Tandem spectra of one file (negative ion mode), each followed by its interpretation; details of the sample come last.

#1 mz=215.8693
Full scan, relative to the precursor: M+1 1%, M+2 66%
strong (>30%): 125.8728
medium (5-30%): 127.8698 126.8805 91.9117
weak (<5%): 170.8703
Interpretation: Likely inorganic or metal-containing ion. Estimated probability 0.80. tR 1.8 min. Energy setting: 35.

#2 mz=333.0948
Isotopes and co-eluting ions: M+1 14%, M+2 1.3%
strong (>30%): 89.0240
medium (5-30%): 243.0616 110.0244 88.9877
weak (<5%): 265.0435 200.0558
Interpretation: Tentative composition C12H17N2O9-. Estimated probability 0.60. tR 2.1 min. Energy setting: 35.
Fragment ions: 243.0616: C9H11N2O6- loss of C3H6O3; 110.0244: C5H4NO2-; 89.0240: C3H5O3-; 88.9877: C2HO4-

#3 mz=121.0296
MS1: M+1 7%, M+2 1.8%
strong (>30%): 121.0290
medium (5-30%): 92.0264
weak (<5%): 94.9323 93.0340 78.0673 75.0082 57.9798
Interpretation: Tentatively 4-hydroxybenzaldehyde, O=Cc1ccc(O)cc1 or a related isomer (C7H6O2, [M-H]-). Class: Organooxygen compounds. Estimated probability 0.63. tR 2.2 min. Energy setting: 35.
Ranked candidates for C7H6O2 [M-H]-: 4-hydroxybenzaldehyde, O=Cc1ccc(O)cc1: 49%; 3-Hydroxybenzaldehyde, O=Cc1cccc(O)c1: 18%; 3-(hydroxymethylidene)cyclopenta-1,4-diene-1-carbaldehyde, O=CC1=CC(=CO)C=C1: 4%; something else: 29%
Fragment ions: 121.0290: C7H5O2- precursor; 93.0340: C6H5O- loss of CO; 92.0264: C6H4O-•

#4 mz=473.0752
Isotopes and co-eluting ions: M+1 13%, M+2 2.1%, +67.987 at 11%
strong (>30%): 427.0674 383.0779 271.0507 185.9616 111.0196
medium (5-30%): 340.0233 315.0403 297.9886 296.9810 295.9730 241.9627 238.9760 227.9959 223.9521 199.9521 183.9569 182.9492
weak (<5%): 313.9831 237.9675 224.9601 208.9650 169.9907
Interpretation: Precursor loses CH2O2 to 427.0674. No formula scored well. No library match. tR 2.2 min. Energy setting: 35.

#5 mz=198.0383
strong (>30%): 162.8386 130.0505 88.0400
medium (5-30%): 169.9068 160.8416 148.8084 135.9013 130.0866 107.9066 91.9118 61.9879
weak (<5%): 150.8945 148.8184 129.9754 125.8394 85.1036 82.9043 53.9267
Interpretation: Tentative composition C6H9NNaO5-. Class: Carboxylic acids and derivatives. This ion alone may not settle the call. Estimated probability 0.86. The spectrum may be mixed. tR 2.4 min. Energy setting: 35.
Fragment ions: 130.0505: C5H8NO3- loss of CHNaO2; 129.9754: CHNNaO5- loss of C5H8; 88.0400: C3H6NO2-

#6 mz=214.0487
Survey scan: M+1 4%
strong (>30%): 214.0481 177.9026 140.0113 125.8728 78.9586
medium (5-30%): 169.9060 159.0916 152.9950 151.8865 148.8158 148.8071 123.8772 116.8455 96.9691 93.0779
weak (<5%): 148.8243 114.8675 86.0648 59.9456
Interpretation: Ion formula C5H13NO6P-; adduct and structure open. This scan alone may not settle the call. Estimated probability 0.96. tR 2.6 min. Energy setting: 35.
Fragment ions: 214.0481: C5H13NO6P- precursor; 152.9950: C3H6O5P- loss of C2H7NO; 140.0113: C2H7NO4P- loss of C3H6O2; 96.9691: H2O4P-; 78.9586: O3P-

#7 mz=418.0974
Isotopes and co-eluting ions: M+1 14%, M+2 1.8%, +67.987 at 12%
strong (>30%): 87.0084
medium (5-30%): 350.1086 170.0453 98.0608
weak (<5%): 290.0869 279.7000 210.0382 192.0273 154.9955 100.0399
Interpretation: Likely formula C13H21NO10 ([M-H+HCOONa]-, ion C14H21NNaO12-). Class: Organooxygen compounds. This ion alone may not settle the call. Estimated probability 0.82. tR 3.1 min. Energy setting: 35.
Fragment ions: 350.1086: C13H20NO10- loss of CHNaO2; 290.0869: C11H16NO8-; 170.0453: C7H8NO4-; 154.9955: C4H4NaO5-; 100.0399: C4H6NO2-; 98.0608: C5H8NO-; 87.0084: C3H3O3-

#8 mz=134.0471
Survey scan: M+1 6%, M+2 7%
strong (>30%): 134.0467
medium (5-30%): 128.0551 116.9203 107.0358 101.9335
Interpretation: Tentative composition C5H4N5-. tR 3.8 min. Energy setting: 35.

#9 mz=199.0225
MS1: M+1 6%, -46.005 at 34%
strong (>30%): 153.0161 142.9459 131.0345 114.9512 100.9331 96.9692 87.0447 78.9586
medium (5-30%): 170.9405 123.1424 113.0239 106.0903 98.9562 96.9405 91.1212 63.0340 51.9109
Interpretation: Ion formula C6H8NaO6-; adduct and structure open. This ion alone may not settle the call. Much of the strong signal is not assigned to this ion. tR 4.1 min. Energy setting: 35.

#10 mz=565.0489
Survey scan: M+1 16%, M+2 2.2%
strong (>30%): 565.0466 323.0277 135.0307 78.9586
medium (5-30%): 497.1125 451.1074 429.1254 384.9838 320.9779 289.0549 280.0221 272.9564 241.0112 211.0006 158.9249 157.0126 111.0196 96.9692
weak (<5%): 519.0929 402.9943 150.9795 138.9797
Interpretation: Tentatively Uridine diphosphate glucose, O=c1nc(O)ccn1C1OC(COP(=O)(O)OP(=O)(O)OC2OC(CO)C(O)C(O)C2O)C(O)C1O or a related isomer (C15H24N2O17P2, [M-H]-). Class: Pyrimidine nucleotides. Estimated probability 0.57. tR 4.2 min. Energy setting: 35.
Ranked candidates for C15H24N2O17P2 [M-H]-: Uridine diphosphate glucose, O=c1nc(O)ccn1C1OC(COP(=O)(O)OP(=O)(O)OC2OC(CO)C(O)C(O)C2O)C(O)C1O: 57%; something else: 43%
Fragment ions: 565.0466: C15H23N2O17P2- precursor; 384.9838: C9H11N2O11P2-; 280.0221: C8H11NO8P-; 241.0112: C6H10O8P-; 211.0006: C5H8O7P-; 157.0126: C6H5O5-; 150.9795: C3H4O5P-; 111.0196: C4H3N2O2-; 96.9692: H2O4P-; 78.9586: O3P-

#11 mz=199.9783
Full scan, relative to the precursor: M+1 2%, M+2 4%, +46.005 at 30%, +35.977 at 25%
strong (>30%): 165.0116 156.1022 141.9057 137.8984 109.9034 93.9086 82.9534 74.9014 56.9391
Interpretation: Likely inorganic or metal-containing ion. Estimated probability 0.65. tR 4.2 min. Energy setting: 35.

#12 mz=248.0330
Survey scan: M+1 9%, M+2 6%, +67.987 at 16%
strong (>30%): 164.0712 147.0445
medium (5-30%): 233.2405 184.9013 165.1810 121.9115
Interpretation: Ranked ion formulas (unconfirmed): C9H11ClNO5-, score 0.18. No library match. tR 4.5 min. Energy setting: 35.

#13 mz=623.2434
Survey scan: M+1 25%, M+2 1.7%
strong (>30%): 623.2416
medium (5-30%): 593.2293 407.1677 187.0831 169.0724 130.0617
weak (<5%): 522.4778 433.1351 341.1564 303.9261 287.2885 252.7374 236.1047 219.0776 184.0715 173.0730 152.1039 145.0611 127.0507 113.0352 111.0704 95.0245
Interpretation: Precursor loses CH2O to 593.2293. No formula scored well. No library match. tR 4.6 min. Energy setting: 35.

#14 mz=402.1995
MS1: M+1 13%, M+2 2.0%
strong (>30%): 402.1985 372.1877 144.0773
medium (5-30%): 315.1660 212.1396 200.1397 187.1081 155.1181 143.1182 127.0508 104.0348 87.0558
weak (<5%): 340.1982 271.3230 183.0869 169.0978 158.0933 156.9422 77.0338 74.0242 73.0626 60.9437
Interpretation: No formula scored well. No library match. tR 4.6 min. Energy setting: 35.

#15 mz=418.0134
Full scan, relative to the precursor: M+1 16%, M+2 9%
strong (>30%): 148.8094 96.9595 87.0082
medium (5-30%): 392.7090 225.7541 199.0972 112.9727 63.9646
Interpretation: Likely inorganic or metal-containing ion. Estimated probability 0.65. tR 4.7 min. Energy setting: 35.

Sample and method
Source: Homo sapiens
Instrument: Thermo Fusion Tribrid Orbitrap
Sample: material: colon biopsy; treatment: none (non-IBD control); clinical group: non-IBD control; factor: Control; chromatography: Reversed phase; ACQUITY UPLC CSH C18 (100 x 1 mm, 1.7 um); sample source: Biopsy
Project: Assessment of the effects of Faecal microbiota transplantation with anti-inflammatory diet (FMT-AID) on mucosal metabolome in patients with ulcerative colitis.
